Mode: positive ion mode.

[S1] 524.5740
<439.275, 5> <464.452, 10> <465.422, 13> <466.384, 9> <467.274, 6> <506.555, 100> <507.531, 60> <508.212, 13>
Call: Tentative composition C35H74NO+. This scan alone may not settle the call. It comes off at 5171 s.

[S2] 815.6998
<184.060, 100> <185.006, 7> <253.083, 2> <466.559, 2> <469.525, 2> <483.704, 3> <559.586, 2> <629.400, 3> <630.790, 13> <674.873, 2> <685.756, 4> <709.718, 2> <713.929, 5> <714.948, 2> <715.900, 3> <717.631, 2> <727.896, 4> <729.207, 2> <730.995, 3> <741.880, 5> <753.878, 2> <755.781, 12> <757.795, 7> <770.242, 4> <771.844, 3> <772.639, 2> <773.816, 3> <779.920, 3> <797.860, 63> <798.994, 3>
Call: Tentative composition C47H96N2O6P+. This scan alone may not settle the call. It comes off at 5231 s.

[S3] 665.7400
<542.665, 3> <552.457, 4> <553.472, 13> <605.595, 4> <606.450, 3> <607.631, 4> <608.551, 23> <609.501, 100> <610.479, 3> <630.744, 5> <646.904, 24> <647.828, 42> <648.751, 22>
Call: Likely inorganic or metal-containing ion. Estimated probability 0.80. It comes off at 5237 s.

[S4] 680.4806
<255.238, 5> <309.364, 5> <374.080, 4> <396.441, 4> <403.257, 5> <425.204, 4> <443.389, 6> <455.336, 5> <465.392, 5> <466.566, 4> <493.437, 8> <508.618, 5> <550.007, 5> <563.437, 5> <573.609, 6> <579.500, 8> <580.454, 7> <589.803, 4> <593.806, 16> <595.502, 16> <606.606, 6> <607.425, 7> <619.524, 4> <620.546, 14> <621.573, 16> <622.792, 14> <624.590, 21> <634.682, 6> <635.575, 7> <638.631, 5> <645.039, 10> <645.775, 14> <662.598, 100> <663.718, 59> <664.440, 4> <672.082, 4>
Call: Tentative composition C42H67NO4P+. Another ion of the same compound would help confirm this. Some main peaks are unassigned, so the spectrum may be mixed. It comes off at 5257 s.

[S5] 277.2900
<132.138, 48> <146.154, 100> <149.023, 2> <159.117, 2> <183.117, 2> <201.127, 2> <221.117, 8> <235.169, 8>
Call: Formula: undetermined. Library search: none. It comes off at 5273 s.

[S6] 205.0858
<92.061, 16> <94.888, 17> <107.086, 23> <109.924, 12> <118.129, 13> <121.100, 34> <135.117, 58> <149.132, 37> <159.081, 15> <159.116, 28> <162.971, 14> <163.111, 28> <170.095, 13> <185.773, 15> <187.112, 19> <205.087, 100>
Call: Mass differences fit CH2O2 to 159.081. Fragments with one fitting formula: 107.086 C8H11+. Formula: undetermined. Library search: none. It comes off at 5285 s.

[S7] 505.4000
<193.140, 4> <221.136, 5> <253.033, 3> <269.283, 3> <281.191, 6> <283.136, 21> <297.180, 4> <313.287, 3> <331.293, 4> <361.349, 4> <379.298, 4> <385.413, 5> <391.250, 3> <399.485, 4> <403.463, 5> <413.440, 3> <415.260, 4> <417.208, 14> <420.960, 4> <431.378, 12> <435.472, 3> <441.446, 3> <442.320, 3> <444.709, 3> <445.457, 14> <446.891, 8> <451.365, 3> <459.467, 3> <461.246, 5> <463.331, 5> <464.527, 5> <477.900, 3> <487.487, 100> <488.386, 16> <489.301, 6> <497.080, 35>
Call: Tentative composition C30H53N2O4+. This scan alone may not settle the call. Some main peaks are unassigned, so the spectrum may be mixed. It comes off at 5347 s.

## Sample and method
Species: Homo sapiens
Mass spectrometer: LTQ Orbitrap Velos
Time: 24 h
Material: primary lung fibroblasts
Treatment: icMERS-CoV infection
Method: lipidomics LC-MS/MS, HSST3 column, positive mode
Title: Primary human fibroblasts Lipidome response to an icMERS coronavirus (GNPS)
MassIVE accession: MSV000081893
